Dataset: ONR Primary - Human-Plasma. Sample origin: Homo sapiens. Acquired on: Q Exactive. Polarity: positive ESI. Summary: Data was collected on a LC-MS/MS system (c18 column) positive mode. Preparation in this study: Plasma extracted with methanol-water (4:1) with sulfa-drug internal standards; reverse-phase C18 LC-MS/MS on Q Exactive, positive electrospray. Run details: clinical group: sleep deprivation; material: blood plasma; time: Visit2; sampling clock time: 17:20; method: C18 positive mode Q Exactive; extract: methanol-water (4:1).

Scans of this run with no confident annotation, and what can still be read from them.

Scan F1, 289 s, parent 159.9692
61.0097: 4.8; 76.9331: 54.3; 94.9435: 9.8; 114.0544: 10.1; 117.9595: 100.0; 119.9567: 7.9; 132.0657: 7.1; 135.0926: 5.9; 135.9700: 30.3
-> Likely inorganic or metal-containing ion.

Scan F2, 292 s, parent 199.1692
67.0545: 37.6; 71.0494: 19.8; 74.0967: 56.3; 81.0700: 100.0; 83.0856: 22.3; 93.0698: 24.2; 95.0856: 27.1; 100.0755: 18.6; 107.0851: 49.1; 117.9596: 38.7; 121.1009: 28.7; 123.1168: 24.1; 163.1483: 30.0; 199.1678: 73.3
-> Ion C12H23O2+, likely [M+H]+ of C12H22O2; structure open.
Peak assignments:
  67.0545: C5H7+
  71.0494: C4H7O+
  81.0700: C6H9+
  83.0856: C6H11+
  93.0698: C7H9+
  95.0856: C7H11+
  107.0851: C8H11+ loss of C4H12O2
  121.1009: C9H13+ loss of C3H10O2
  123.1168: C9H15+ loss of C3H8O2
  163.1483: C12H19+ loss of 2 H2O
  199.1678: C12H23O2+ (precursor)

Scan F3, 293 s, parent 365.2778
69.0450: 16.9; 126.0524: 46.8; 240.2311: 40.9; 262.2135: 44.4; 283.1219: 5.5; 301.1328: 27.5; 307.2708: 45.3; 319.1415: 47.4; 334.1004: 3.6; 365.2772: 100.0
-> The ion is C19H38N2NaO3+. Likely class: Carboxylic acids and derivatives.
Peak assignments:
  69.0450: C3H5N2+
  126.0524: C4H9NNaO2+
  240.2311: C15H30NO+
  262.2135: C15H29NNaO+
  307.2708: C17H36N2NaO+ loss of C2H2O2
  365.2772: C19H38N2NaO3+ (precursor)

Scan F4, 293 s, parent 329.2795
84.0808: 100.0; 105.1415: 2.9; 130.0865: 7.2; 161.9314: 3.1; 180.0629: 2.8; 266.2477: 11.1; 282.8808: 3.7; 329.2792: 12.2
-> [M+H]+ of C18H36N2O3; a weak lead is Lauroyl Lysine, CCCCCCCCCCCC(=O)NCCCCC(N)C(=O)O or something close to it. Likely class: Carboxylic acids and derivatives.
Structure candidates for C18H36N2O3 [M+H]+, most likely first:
  Lauroyl Lysine, CCCCCCCCCCCC(=O)NCCCCC(N)C(=O)O, p=64%
  Lys-C12:0, CCCCCCCCCCCC(=O)NC(CCCCN)C(=O)O, p=10%
  other, p=26%
Peak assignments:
  84.0808: C5H10N+
  130.0865: C6H12NO2+
  266.2477: C17H32NO+ loss of CH5NO2
  329.2792: C18H37N2O3+ (precursor)

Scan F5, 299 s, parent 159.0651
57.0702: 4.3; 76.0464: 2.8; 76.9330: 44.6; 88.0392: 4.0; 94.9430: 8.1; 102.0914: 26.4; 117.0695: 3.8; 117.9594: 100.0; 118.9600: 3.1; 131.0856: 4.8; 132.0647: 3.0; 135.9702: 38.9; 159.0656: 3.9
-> Likely inorganic or metal-containing ion.

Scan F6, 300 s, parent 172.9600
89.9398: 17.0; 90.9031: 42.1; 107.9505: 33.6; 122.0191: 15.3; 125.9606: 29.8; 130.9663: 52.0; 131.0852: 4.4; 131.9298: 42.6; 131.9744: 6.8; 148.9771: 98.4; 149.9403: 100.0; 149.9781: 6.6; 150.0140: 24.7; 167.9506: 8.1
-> Likely inorganic or metal-containing ion.

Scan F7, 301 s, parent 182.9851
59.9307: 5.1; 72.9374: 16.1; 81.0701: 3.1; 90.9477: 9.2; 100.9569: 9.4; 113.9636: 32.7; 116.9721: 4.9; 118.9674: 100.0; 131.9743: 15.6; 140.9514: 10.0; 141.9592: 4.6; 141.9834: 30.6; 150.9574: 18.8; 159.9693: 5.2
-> Likely inorganic or metal-containing ion.

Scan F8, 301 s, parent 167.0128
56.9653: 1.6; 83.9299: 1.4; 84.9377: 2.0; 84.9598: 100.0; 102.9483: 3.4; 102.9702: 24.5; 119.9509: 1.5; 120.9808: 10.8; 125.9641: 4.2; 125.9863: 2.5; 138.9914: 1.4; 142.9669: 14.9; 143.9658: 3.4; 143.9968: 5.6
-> Likely inorganic or metal-containing ion.

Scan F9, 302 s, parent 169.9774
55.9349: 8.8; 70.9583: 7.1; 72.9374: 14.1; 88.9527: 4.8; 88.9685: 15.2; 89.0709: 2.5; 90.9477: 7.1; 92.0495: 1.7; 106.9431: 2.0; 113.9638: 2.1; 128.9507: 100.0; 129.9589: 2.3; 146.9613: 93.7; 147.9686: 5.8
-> Likely inorganic or metal-containing ion.

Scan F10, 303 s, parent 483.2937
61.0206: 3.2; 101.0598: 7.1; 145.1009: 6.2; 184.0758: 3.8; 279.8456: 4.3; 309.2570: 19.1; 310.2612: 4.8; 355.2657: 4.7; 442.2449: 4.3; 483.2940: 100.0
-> Small ions: 145.1009 C11H13+, 101.0598 C5H9O2+. Formula: undetermined. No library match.

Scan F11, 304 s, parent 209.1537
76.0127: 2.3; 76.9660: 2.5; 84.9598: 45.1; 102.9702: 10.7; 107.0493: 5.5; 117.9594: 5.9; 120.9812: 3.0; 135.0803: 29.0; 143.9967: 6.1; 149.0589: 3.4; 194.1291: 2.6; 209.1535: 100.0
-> Tentative composition C13H21O2+. This scan alone may not settle the call.

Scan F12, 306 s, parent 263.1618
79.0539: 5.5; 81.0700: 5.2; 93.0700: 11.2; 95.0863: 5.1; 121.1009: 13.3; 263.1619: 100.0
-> Tentative composition C14H24NaO3+. This ion alone may not settle the call.
Peak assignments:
  79.0539: C6H7+
  81.0700: C6H9+
  93.0700: C7H9+
  95.0863: C7H11+
  121.1009: C9H13+
  263.1619: C14H24NaO3+ (precursor)

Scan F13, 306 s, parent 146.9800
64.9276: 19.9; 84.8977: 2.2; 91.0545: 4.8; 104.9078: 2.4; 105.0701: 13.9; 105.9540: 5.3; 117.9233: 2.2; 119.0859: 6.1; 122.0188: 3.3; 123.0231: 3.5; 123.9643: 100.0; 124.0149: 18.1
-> Likely inorganic or metal-containing ion. This scan alone may not settle the call.

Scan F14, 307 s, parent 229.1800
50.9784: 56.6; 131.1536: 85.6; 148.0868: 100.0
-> The ion is C13H25O3+. This scan alone may not settle the call.

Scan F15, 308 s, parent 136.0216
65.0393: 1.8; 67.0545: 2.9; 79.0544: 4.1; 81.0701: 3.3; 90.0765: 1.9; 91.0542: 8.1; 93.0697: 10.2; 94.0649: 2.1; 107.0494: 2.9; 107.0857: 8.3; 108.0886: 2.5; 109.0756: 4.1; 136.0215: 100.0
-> Tentative composition C7H6NS+. This spectrum alone may not be enough to confirm it.

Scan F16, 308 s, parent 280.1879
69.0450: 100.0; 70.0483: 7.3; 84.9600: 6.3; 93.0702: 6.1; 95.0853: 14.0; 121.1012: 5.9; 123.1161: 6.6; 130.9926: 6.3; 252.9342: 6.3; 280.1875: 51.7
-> The ion is C14H27NNaO3+. This ion alone may not settle the call.

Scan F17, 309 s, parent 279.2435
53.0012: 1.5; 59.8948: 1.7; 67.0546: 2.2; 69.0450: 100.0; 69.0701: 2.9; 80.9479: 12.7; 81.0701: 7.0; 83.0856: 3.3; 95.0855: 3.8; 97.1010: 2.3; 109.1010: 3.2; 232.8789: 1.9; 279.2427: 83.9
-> Tentative formulas, best first: C17H31N2O+ (75% of fragment height). Top candidate: [M+H]+ of C17H30N2O. If C17H31N2O+: assigned ions: 81.0701 C6H9+, 69.0450 C3H5N2+. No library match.

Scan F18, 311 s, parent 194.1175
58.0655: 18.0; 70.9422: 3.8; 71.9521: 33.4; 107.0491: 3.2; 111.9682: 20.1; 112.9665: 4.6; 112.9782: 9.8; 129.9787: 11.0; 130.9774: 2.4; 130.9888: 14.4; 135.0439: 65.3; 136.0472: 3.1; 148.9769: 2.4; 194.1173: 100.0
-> Ion C11H16NO2+, likely [M]+ of C11H16NO2; structure open.

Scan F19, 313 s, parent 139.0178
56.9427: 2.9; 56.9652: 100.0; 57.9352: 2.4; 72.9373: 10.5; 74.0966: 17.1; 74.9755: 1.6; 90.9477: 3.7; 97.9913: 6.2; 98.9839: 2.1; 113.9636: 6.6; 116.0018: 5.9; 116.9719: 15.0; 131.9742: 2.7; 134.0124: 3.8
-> Likely inorganic or metal-containing ion.

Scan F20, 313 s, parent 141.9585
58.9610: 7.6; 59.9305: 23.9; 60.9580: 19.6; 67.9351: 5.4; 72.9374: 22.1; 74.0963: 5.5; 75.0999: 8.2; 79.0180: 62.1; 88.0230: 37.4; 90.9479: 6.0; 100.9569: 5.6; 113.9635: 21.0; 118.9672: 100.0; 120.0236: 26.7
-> Likely inorganic or metal-containing ion.

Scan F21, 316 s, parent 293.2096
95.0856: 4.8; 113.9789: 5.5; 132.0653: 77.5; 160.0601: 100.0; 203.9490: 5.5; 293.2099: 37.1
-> Formula: undetermined. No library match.

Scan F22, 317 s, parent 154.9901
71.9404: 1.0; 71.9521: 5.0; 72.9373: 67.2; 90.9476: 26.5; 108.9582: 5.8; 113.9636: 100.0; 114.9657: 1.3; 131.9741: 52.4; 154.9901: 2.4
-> Likely inorganic or metal-containing ion.

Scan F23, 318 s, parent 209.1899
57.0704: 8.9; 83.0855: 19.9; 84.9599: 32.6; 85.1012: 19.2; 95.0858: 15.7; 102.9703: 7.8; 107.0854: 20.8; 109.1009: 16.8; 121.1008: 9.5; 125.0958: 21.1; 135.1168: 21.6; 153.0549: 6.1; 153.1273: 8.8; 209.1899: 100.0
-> The ion is C14H25O+.
Structure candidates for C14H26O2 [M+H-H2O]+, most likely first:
  2,4,7,9-Tetramethyl-5-decyne-4,7-diol, CC(C)CC(C)(O)C#CC(C)(O)CC(C)C, p=30%
  other, p=70%
Peak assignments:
  57.0704: C4H9+
  83.0855: C6H11+
  85.1012: C6H13+
  95.0858: C7H11+
  107.0854: C8H11+
  109.1009: C8H13+
  121.1008: C9H13+ loss of C5H12O
  125.0958: C8H13O+ loss of C6H12
  135.1168: C10H15+ loss of C4H10O
  153.1273: C10H17O+ loss of C4H8
  209.1899: C14H25O+ (precursor)

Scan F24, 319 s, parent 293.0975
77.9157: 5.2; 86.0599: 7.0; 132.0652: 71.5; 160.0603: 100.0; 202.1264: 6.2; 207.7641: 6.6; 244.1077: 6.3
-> Likely EDTA, O=C(O)CN(CCN(CC(=O)O)CC(=O)O)CC(=O)O (C10H16N2O8, [M+H]+). Likely class: Carboxylic acids and derivatives.
Structure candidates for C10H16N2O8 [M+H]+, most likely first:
  EDTA, O=C(O)CN(CCN(CC(=O)O)CC(=O)O)CC(=O)O, p=90%
  other, p=10%
Peak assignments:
  86.0599: C4H8NO+
  132.0652: C5H10NO3+
  160.0603: C6H10NO4+ (piece *CCN(CC(=O)O)CC(=O)O)

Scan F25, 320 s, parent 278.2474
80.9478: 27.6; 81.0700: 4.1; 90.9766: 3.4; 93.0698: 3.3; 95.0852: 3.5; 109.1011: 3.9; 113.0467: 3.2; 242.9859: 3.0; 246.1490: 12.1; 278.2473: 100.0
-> Tentative composition C18H32NO+. This scan alone may not settle the call.

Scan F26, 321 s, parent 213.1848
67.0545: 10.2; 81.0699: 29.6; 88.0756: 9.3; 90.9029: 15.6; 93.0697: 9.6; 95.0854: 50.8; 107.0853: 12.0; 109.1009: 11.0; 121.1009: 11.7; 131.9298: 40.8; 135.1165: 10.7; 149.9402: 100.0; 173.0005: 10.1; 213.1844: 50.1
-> Ion C13H25O2+, likely [M+H]+ of C13H24O2; structure open. Much of the strong signal is not assigned to this ion.

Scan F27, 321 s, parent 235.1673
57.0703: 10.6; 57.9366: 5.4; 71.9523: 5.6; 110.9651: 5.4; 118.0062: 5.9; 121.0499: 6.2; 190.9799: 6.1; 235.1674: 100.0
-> Tentative composition C13H24NaO2+. This ion alone may not settle the call.

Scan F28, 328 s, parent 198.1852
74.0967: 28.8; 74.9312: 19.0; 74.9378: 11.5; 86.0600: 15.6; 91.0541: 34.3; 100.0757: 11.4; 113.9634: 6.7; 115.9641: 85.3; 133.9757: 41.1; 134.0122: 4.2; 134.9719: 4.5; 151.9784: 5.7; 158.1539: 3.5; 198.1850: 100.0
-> Tentative composition C12H24NO+. This scan alone may not settle the call.

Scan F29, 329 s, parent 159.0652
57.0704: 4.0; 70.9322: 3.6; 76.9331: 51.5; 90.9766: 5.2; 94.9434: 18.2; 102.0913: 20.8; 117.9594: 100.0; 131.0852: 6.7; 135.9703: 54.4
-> Likely inorganic or metal-containing ion.
